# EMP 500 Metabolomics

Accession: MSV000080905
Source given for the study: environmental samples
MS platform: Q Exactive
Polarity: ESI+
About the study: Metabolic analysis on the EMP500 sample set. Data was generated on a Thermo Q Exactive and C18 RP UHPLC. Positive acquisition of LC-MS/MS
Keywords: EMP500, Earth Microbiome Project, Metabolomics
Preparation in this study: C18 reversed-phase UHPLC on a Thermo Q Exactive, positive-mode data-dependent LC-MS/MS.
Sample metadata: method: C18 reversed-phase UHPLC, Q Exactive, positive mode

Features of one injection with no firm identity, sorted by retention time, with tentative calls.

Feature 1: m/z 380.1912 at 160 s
strong (>30%): 69.034 [C4H5O+] 87.044 [C4H7O2+] 155.070 [C8H11O3+]
medium (5-30%): 105.055 [C4H9O3+] 173.081 [C8H13O4+] 177.055 [C10H9O3+] 191.092 [C8H15O5+ (C8H15NO4 lost)] 259.117 [C12H19O6+ (C4H11NO3 lost)]
weak (<5%): 277.128 [C12H21O7+ (C4H9NO2 lost)]
ID: Likely CC(O)CC(=O)OC(C)CC(=O)OC(C)CC(=O)OC(C)CC(=O)O (C16H26O9, [M+NH4]+). Likely class: Carboxylic acids and derivatives.
Structure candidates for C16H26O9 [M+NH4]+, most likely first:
CC(O)CC(=O)OC(C)CC(=O)OC(C)CC(=O)OC(C)CC(=O)O 0.78
not listed 0.22

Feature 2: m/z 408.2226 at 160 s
strong (>30%): 69.034 [C4H5O+] 87.044 [C4H7O2+] 155.071 [C8H11O3+] 173.081 [C8H13O4+]
medium (5-30%): 59.050 [C3H7O+] 71.050 [C4H7O+] 72.081 79.055 [C6H7+] 81.070 [C6H9+] 85.065 [C5H9O+] 89.060 [C4H9O2+] 93.070 [C7H9+] 95.086 [C7H11+] 99.044 [C5H7O2+] 105.055 [C4H9O3+] 105.070 [C8H9+] 107.086 [C8H11+] 113.059 [C6H9O2+] 118.087 121.102 [C9H13+] 123.081 [C8H11O+] 135.081 [C9H11O+] 151.076 [C9H11O2+] 177.055 [C10H9O3+] 191.091 [C8H15O5+] 233.132 259.118 [C12H19O6+ (C6H15NO3 lost)] 277.128 [C12H21O7+ (C6H13NO2 lost)]
ID: C18H34NO9+; most likely C18H30O9 as [M+NH4]+. No structure assigned.

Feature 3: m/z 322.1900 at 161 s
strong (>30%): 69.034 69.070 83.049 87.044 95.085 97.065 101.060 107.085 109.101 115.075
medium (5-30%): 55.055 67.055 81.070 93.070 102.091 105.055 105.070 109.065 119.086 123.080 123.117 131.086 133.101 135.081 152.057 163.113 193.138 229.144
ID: Fragments with one fitting formula: 163.113 C11H15O+, 133.101 C10H13+, 131.086 C10H11+, 123.117 C9H15+, 119.086 C9H11+, 109.101 C8H13+, 107.085 C8H11+, 105.070 C8H9+, 105.055 C4H9O3+, 95.085 C7H11+, 93.070 C7H9+, 87.044 C4H7O2+, 81.070 C6H9+, 69.070 C5H9+, 67.055 C5H7+, 55.055 C4H7+.

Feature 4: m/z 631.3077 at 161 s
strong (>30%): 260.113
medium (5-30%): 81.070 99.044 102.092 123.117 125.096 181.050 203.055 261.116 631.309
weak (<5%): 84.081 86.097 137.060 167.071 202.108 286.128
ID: Fragments with one fitting formula: 123.117 C9H15+, 99.044 C5H7O2+, 81.070 C6H9+.

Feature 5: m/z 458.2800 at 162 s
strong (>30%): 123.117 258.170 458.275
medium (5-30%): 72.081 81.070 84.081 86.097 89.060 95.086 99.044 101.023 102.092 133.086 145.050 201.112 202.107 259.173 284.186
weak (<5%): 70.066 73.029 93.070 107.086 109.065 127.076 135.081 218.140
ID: Fragments with one fitting formula: 123.117 C9H15+, 101.023 C4H5O3+, 95.086 C7H11+, 89.060 C4H9O2+, 86.097 C5H12N+, 84.081 C5H10N+, 81.070 C6H9+, 72.081 C4H10N+. Possible markers: 89.060 (polyethylene glycol unit).

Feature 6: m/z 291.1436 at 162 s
strong (>30%): 59.050 [C3H7O+] 69.034 [C4H5O+] 87.044 [C4H7O2+] 101.060 [C5H9O2+ (C8H14O5 lost)] 119.070 [C5H11O3+ (C8H12O4 lost)]
medium (5-30%): 55.055 [C4H7+] 83.049 [C5H7O+] 105.055 [C4H9O3+ (C9H14O4 lost)] 115.076 [C6H11O2+ (C7H12O5 lost)] 155.070 [C8H11O3+ (C5H12O4 lost)]
weak (<5%): 173.081
ID: Tentatively COC(=O)CC(C)OC(=O)CC(C)OC(=O)CC(C)O (C13H22O7, [M+H]+). Likely class: Carboxylic acids and derivatives.
Structure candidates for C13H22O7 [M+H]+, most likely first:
COC(=O)CC(C)OC(=O)CC(C)OC(=O)CC(C)O 0.52
3-[3-(4-hydroxybutanoyloxy)pentanoyloxy]butanoic acid, CCC(CC(=O)OC(C)CC(=O)O)OC(=O)CCCO 0.04
not listed 0.44

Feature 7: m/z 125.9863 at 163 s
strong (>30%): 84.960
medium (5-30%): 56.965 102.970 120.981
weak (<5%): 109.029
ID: Reads as calcium adduct ion (CaC3H4NO2+).

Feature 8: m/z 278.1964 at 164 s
strong (>30%): 97.101 [C7H13+ (C6H15NO5 lost)] 107.086 [C8H11+ (C5H17NO5 lost)] 125.096 [C8H13O+ (C5H15NO4 lost)] 203.128 [C10H19O4+ (C3H9NO lost)]
medium (5-30%): 55.055 [C4H7+] 67.055 [C5H7+] 69.070 [C5H9+] 79.054 [C6H7+ (C7H21NO5 lost)] 81.070 [C6H9+ (C7H19NO5 lost)] 83.086 [C6H11+ (C7H17NO5 lost)] 93.070 [C7H9+ (C6H19NO5 lost)] 95.086 [C7H11+ (C6H17NO5 lost)] 99.044 [C5H7O2+ (C8H21NO3 lost)] 105.070 [C8H9+ (C5H19NO5 lost)] 109.065 [C7H9O+ (C6H19NO4 lost)] 109.101 [C8H13+ (C5H15NO5 lost)] 119.086 [C9H11+ (C4H17NO5 lost)] 121.101 [C9H13+ (C4H15NO5 lost)] 123.117 [C9H15+ (C4H13NO5 lost)] 126.100 135.081 [C9H11O+ (C4H17NO4 lost)] 135.117 [C10H15+ (C3H13NO5 lost)] 153.091 163.112 [C11H15O+ (C2H13NO4 lost)] 189.113 [C9H17O4+ (C4H11NO lost)] 227.127 259.154 260.159
ID: C13H28NO5+; most likely C13H24O5 as [M+NH4]+. No structure assigned. This scan alone may not settle the call.
Structure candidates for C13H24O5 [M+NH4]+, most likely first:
9-(4-hydroxybutoxy)-9-oxononanoic acid, O=C(O)CCCCCCCC(=O)OCCCCO 0.13
not listed 0.87

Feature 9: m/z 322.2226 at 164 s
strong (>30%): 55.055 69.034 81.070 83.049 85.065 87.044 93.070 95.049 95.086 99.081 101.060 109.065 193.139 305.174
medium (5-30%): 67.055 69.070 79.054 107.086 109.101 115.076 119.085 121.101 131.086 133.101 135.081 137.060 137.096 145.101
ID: Formula candidates: C15H32NO6+ (90% of fragment height). If C15H32NO6+: fragments: 145.101 C11H13+, 137.096 C9H13O+, 137.060 C8H9O2+, 135.081 C9H11O+, 133.101 C10H13+, 131.086 C10H11+, 121.101 C9H13+, 119.085 C9H11+, 115.076 C6H11O2+, 109.101 C8H13+, 109.065 C7H9O+, 107.086 C8H11+, 101.060 C5H9O2+, 99.081 C6H11O+, 95.086 C7H11+, 95.049 C6H7O+, 93.070 C7H9+, 87.044 C4H7O2+, 85.065 C5H9O+, 83.049 C5H7O+, 81.070 C6H9+, 79.054 C6H7+, 69.070 C5H9+, 69.034 C4H5O+, 67.055 C5H7+, 55.055 C4H7+.

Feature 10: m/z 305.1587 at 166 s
strong (>30%): 83.049 [C5H7O+] 101.060 [C5H9O2+]
medium (5-30%): 55.055 [C4H7+] 69.034 [C4H5O+] 87.044 [C4H7O2+] 105.055 [C4H9O3+] 119.070 [C5H11O3+ (C9H14O4 lost)]
weak (<5%): 169.086 187.097
ID: C14H25O7+; most likely C14H24O7 as [M+H]+. No structure assigned.

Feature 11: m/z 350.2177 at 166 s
strong (>30%): 83.049 [C5H7O+] 101.060 [C5H9O2+]
medium (5-30%): 55.055 [C4H7+] 69.034 [C4H5O+] 81.071 [C6H9+] 87.044 [C4H7O2+] 95.086 [C7H11+] 105.055 [C4H9O3+] 107.086 [C8H11+] 109.065 [C7H9O+] 119.071 [C5H11O3+] 123.118 [C9H15+] 143.095 169.087 [C9H13O3+ (C7H19NO4 lost)] 173.049 187.096 [C9H15O4+ (C7H17NO3 lost)] 189.044 201.113 [C10H17O4+ (C6H15NO3 lost)] 205.107 [C9H17O5+ (C7H15NO2 lost)]
weak (<5%): 72.081 93.071 99.045 [C5H7O2+] 109.102 119.086 202.109 [C9H16NO4+ (C7H16O3 lost)] 229.077 247.086 333.209
ID: C16H32NO7+; most likely C16H28O7 as [M+NH4]+. No structure assigned. This scan alone may not settle the call.

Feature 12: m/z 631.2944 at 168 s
strong (>30%): 216.124 327.142 [C14H24NaO7+]
medium (5-30%): 81.070 [C6H9+] 87.044 [C4H7O2+] 89.060 [C4H9O2+] 123.117 [C9H15+] 202.108 209.079 [C9H14NaO4+] 227.090 [C9H16NaO5+] 328.144
weak (<5%): 84.081 86.097 87.039 97.029 [C5H5O2+] 103.039 107.086 124.113 131.088 133.066 137.060 159.066 [C7H11O4+] 167.071 181.050 [C9H9O4+] 241.105 276.065 314.199 447.344 602.082
ID: The ion is C28H48NaO14+. This scan alone may not settle the call.

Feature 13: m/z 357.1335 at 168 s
strong (>30%): 137.060 [C8H9O2+] 150.078 165.055 [C9H9O3+ (C11H12O3 lost)] 261.091 [C18H13O2+ (C2H8O4 lost)] 289.085 [C19H13O3+ (CH8O3 lost)] 307.096 [C19H15O4+ (CH6O2 lost)] 321.112 [C20H17O4+ (2 H2O lost)] 339.123 [C20H19O5+ (H2O lost)]
medium (5-30%): 55.018 [C3H3O+] 136.062 161.060 [C10H9O2+ (C10H12O4 lost)] 175.075 [C11H11O2+ (C9H10O4 lost)] 177.055 [C10H9O3+ (C10H12O3 lost)] 203.070 [C12H11O3+ (C8H10O3 lost)] 215.070 [C13H11O3+ (C7H10O3 lost)] 219.081 [C16H11O+ (C4H10O5 lost)] 247.075 [C17H11O2+ (C3H10O4 lost)] 249.091 [C17H13O2+ (C3H8O4 lost)] 275.070 [C18H11O3+ (C2H10O3 lost)] 277.086 [C18H13O3+ (C2H8O3 lost)] 278.092 [C18H14O3+•] 279.101 [C18H15O3+ (C2H6O3 lost)] 290.091 295.096 [C18H15O4+ (C2H6O2 lost)] 306.088 [C19H14O4+•] 308.100 309.111 [C19H17O4+ (CH4O2 lost)] 327.123 [C19H19O5+ (CH2O lost)]
ID: [M+H]+ of C20H20O6; a weak lead is Balanophonin, COc1cc(C2Oc3c(OC)cc(C=CC=O)cc3C2CO)ccc1O or something close to it.
Structure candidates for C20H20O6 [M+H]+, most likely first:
Balanophonin, COc1cc(C2Oc3c(OC)cc(C=CC=O)cc3C2CO)ccc1O 0.43
COc1cc2c(cc1O)-c1c(OC)cc(C=CC=O)cc1C(CO)C2O 0.04
not listed 0.53

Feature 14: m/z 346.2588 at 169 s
strong (>30%): 93.070 [C7H9+] 107.086 [C8H11+] 109.101 [C8H13+] 123.081 [C8H11O+] 125.096 [C8H13O+] 127.112 [C8H15O+] 175.148 [C13H19+ (C5H17NO5 lost)] 193.159 211.169 [C13H23O2+ (C5H13NO3 lost)] 275.201 [C18H27O2+ (H9NO3 lost)] 293.210 [C18H29O3+ (2 H2O + NH3 lost)] 311.221 [C18H31O4+ (H2O + NH3 lost)]
medium (5-30%): 71.049 [C4H7O+] 81.070 [C6H9+] 85.065 [C5H9O+] 95.086 [C7H11+] 105.070 [C8H9+] 119.086 [C9H11+] 121.101 [C9H13+] 133.101 [C10H13+] 135.081 [C9H11O+] 135.117 [C10H15+] 151.112 [C10H15O+ (C8H21NO4 lost)] 155.107 [C9H15O2+ (C9H21NO3 lost)] 169.123 [C10H17O2+ (C8H19NO3 lost)] 189.128 [C13H17O+ (C5H19NO4 lost)] 251.164 [C15H23O3+ (C3H13NO2 lost)] 283.192 [C16H27O4+ (C2H9NO lost)]
ID: C18H36NO5+; most likely C18H32O5 as [M+NH4]+. No structure assigned.

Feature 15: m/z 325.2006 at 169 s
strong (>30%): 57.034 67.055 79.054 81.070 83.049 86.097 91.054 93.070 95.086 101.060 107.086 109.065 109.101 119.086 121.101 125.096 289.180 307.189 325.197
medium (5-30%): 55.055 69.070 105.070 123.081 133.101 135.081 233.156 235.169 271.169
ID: Neutral losses: H2O to 307.189, 2 H2O to 289.180, 3 H2O to 271.169. Fragments with one fitting formula: 133.101 C10H13+, 121.101 C9H13+, 119.086 C9H11+, 109.101 C8H13+, 107.086 C8H11+, 105.070 C8H9+, 95.086 C7H11+, 93.070 C7H9+, 91.054 C7H7+, 86.097 C5H12N+, 81.070 C6H9+, 79.054 C6H7+, 69.070 C5H9+, 67.055 C5H7+, 57.034 C3H5O+, 55.055 C4H7+. Possible markers: 91.054 (benzyl or tropylium), 86.097 (leucine or isoleucine immonium).

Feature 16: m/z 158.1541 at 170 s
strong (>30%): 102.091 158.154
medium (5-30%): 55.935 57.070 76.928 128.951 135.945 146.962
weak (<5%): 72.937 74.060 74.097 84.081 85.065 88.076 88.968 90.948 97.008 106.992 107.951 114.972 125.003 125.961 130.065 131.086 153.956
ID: C9H20NO+; most likely C9H19NO as [M+H]+. No structure assigned.

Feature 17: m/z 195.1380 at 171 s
strong (>30%): 81.070 [C6H9+ (C6H10O2 lost)] 89.060 93.070 [C7H9+ (C5H10O2 lost)] 121.101 [C9H13+ (C3H6O2 lost)] 135.044 135.117 [C10H15+ (C2H4O2 lost)] 137.096 [C9H13O+ (C3H6O lost)] 177.128 [C12H17O+ (H2O lost)] 195.138 [C12H19O2+ (precursor)]
medium (5-30%): 58.066 67.055 [C5H7+ (C7H12O2 lost)] 69.070 [C5H9+ (C7H10O2 lost)] 79.054 [C6H7+ (C6H12O2 lost)] 85.065 [C5H9O+ (C7H10O lost)] 95.086 [C7H11+ (C5H8O2 lost)] 107.049 [C7H7O+ (C5H12O lost)] 107.086 [C8H11+ (C4H8O2 lost)] 109.101 [C8H13+ (C4H6O2 lost)] 111.081 [C7H11O+ (C5H8O lost)] 113.964 119.086 [C9H11+ (C3H8O2 lost)] 121.065 [C8H9O+ (C4H10O lost)] 135.081 [C9H11O+ (C3H8O lost)] 136.048 149.133 [C11H17+ (CH2O2 lost)] 159.117 [C12H15+ (2 H2O lost)] 163.039 177.055
ID: The ion is C12H19O2+.

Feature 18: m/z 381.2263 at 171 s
strong (>30%): 69.034 [C4H5O+] 381.227 [C21H33O6+ (precursor)]
medium (5-30%): 59.050 [C3H7O+] 70.037 81.070 [C6H9+] 87.044 [C4H7O2+] 95.086 [C7H11+] 101.060 [C5H9O2+] 105.070 [C8H9+] 109.065 [C7H9O+] 119.070 [C5H11O3+] 119.086 [C9H11+] 137.097 [C9H13O+] 141.055 [C7H9O3+] 155.071 [C8H11O3+] 159.066 [C7H11O4+] 245.101 [C11H17O6+ (C10H16 lost)] 289.180 [C18H25O3+ (C3H8O3 lost)]
weak (<5%): 79.055 [C6H7+] 93.070 [C7H9+] 99.044 [C5H7O2+] 107.086 [C8H11+] 109.102 [C8H13+] 115.039 [C5H7O3+] 121.102 [C9H13+] 125.097 [C8H13O+] 149.097 [C10H13O+] 177.055 [C10H9O3+]
ID: Ion formula probably C21H33O6+. This scan alone may not settle the call.

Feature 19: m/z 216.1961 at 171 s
strong (>30%): 55.055 [C4H7+ (C8H19NO2 lost)] 69.070 [C5H9+ (C7H17NO2 lost)] 81.070 [C6H9+ (C6H17NO2 lost)] 83.086 [C6H11+ (C6H15NO2 lost)] 95.086 [C7H11+ (C5H15NO2 lost)] 97.101 [C7H13+ (C5H13NO2 lost)] 107.086 [C8H11+ (C4H15NO2 lost)] 119.086 120.089 137.096 138.100 163.148 [C12H19+ (2 H2O + NH3 lost)] 165.091 166.095 181.159 [C12H21O+ (H2O + NH3 lost)]
medium (5-30%): 67.055 [C5H7+ (C7H19NO2 lost)] 91.054 [C7H7+ (C5H19NO2 lost)] 93.070 [C7H9+ (C5H17NO2 lost)] 97.065 [C6H9O+ (C6H17NO lost)] 109.101 [C8H13+ (C4H13NO2 lost)] 111.080 [C7H11O+ (C5H15NO lost)] 121.101 [C9H13+ (C3H13NO2 lost)] 125.097 147.081 151.938 198.185 [C12H24NO+ (H2O lost)] 201.112 202.115
ID: The ion is C12H26NO2+. This scan alone may not settle the call.
